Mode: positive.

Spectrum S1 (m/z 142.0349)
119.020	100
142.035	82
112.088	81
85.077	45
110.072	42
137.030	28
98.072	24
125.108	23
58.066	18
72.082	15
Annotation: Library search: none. No formula scored well. Retention time: 7.0 min.

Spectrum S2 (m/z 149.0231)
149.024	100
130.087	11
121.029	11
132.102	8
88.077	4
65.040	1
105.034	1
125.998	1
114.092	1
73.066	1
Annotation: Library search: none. No formula scored well. Retention time: 6.7 min.

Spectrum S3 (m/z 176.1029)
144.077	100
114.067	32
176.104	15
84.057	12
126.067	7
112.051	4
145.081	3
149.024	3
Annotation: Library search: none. No formula scored well. By mass alone: 144.077 C5H10N3O2+, 114.067 C4H8N3O+. Retention time: 8.3 min.

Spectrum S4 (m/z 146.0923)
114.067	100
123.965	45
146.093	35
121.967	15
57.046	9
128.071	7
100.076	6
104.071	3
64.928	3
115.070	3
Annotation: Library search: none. No formula scored well. By mass alone: 114.067 C4H8N3O+, 100.076 C5H10NO+. Retention time: 7.9 min.

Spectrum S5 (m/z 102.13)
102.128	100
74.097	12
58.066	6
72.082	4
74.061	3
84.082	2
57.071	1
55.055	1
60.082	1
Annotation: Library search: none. No formula scored well. By mass alone: 72.082 C4H10N+. Retention time: 6.7 min.

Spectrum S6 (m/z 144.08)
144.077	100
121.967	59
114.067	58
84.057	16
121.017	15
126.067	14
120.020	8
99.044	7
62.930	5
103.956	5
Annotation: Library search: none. No formula scored well. Retention time: 8.3 min.

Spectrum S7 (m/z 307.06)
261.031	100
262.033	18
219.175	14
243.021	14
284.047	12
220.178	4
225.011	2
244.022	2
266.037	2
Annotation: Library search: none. No formula scored well. Retention time: 7.1 min.

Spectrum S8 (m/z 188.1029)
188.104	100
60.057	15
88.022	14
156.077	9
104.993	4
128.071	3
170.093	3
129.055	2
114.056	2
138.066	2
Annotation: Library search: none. No formula scored well. By mass alone: 170.093 C7H12N3O2+, 156.077 C6H10N3O2+, 129.055 C6H9O3+, 128.071 C6H10NO2+, 114.056 C5H8NO2+. Retention time: 8.3 min.

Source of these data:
Acquired on: Q Exactive
Preparation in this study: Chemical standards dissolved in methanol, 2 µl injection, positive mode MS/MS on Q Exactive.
This injection: extract: methanol; method: positive mode MS/MS, Q Exactive, 2 µl injection; material: chemical standards of root exudate compounds; run type: standard
Study: Library of exudate compounds
Tags: Exudates, compounds, LCMS
